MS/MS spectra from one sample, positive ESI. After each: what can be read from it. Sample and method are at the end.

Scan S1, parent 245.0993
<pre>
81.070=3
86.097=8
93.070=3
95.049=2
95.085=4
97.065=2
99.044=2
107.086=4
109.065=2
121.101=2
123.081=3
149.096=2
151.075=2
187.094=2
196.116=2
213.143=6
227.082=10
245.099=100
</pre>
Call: By mass alone: 121.101 C9H13+, 109.065 C7H9O+, 107.086 C8H11+, 95.085 C7H11+, 95.049 C6H7O+, 93.070 C7H9+, 86.097 C5H12N+, 81.070 C6H9+. Possible markers: 86.097 (leucine or isoleucine immonium). No confident formula. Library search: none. Elutes at 2.7 min.

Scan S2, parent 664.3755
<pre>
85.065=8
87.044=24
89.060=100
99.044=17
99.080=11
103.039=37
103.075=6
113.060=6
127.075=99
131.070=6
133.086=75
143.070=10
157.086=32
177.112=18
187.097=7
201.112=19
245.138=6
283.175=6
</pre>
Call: By mass alone: 157.086 C8H13O3+, 143.070 C7H11O3+, 133.086 C6H13O3+, 131.070 C6H11O3+, 127.075 C7H11O2+, 113.060 C6H9O2+, 103.075 C5H11O2+, 103.039 C4H7O3+, 99.080 C6H11O+, 99.044 C5H7O2+, 89.060 C4H9O2+, 87.044 C4H7O2+, 85.065 C5H9O+. Possible markers: 133.086 (polyethylene glycol unit), 89.060 (polyethylene glycol unit). Candidate ion formulas, none certain: C28H58NO16+, score 0.40. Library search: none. Elutes at 5.5 min.

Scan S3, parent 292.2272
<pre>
91.054=47 C7H7+
200.165=27 C11H22NO2+ (C7H8 lost)
292.227=100 precursor
</pre>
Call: C18H30NO2+; most likely C18H29NO2 as [M+H]+. No structure assigned. Confidence 0.92. Elutes at 5.5 min.

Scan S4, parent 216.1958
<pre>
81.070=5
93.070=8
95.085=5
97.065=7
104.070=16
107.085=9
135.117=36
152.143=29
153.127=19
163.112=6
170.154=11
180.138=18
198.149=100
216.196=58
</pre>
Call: Composition C12H26NO2+; not identified further. Elutes at 5.9 min.

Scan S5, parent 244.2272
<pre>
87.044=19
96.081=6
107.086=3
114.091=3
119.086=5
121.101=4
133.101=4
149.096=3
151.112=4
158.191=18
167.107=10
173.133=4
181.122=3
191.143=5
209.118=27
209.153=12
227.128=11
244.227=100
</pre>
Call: Composition C14H30NO2+; not identified further. Elutes at 6.1 min.

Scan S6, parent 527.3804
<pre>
89.060=5
107.086=4 C8H11+
109.102=5 C8H13+
135.081=5 C9H11O+
153.139=6 C9H17N2+
154.123=94 C9H16NO+
170.118=22 C9H16NO2+
171.149=100 C9H19N2O+
172.133=5 C9H18NO2+
187.145=5 C9H19N2O2+
210.149=6 C12H20NO2+
305.223=11 C18H29N2O2+
306.208=5
323.233=26 C18H31N2O3+
340.260=44 C18H34N3O3+ (C9H17NO3 lost)
341.244=33 C18H33N2O4+ (C9H18N2O2 lost)
</pre>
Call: C27H51N4O6+; most likely C27H50N4O6 as [M+H]+. No structure assigned. A better scan would help confirm this. Confidence 0.92. Elutes at 6.1 min.

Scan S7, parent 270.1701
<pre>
81.070=22 C6H9+ (C8H15NO4 lost)
97.101=17 C7H13+ (C7H11NO4 lost)
107.086=29 C8H11+ (C6H13NO4 lost)
109.065=33 C7H9O+ (C7H15NO3 lost)
117.070=16 C9H9+ (C5H15NO4 lost)
121.101=15 C9H13+ (C5H11NO4 lost)
125.096=24 C8H13O+ (C6H11NO3 lost)
131.086=16 C10H11+ (C4H13NO4 lost)
135.080=33 C9H11O+ (C5H13NO3 lost)
153.091=19 C9H13O2+ (C5H11NO2 lost)
170.118=86 C9H16NO2+ (C5H8O2 lost)
199.148=16
217.123=16 C14H17O2+ (2 H2O + NH3 lost)
217.159=19
235.133=100 C14H19O3+ (H2O + NH3 lost)
235.169=59
252.196=42
253.144=25 C14H21O4+ (NH3 lost)
</pre>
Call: C14H24NO4+; most likely C14H23NO4 as [M+H]+. No structure assigned. Confidence 0.75. Elutes at 6.3 min.

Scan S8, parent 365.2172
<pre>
91.054=6 C7H7+
93.070=7 C7H9+
95.049=6 C6H7O+
95.086=6 C7H11+
97.101=6 C7H13+
99.044=14 C5H7O2+
107.086=9 C8H11+
109.065=9 C7H9O+
119.086=8 C9H11+
121.101=7 C9H13+
125.096=9 C8H13O+
135.081=6 C9H11O+
145.101=7 C11H13+
165.091=6 C10H13O2+
215.128=100 C11H19O4+ (C6H14O4 lost)
259.153=7
329.175=7
347.187=7
</pre>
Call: Best ion formula, uncertain: C17H33O8+. Confidence 0.51. Elutes at 6.3 min.

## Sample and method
Source given for the study: environmental samples
Mass spectrometer: Q Exactive
Study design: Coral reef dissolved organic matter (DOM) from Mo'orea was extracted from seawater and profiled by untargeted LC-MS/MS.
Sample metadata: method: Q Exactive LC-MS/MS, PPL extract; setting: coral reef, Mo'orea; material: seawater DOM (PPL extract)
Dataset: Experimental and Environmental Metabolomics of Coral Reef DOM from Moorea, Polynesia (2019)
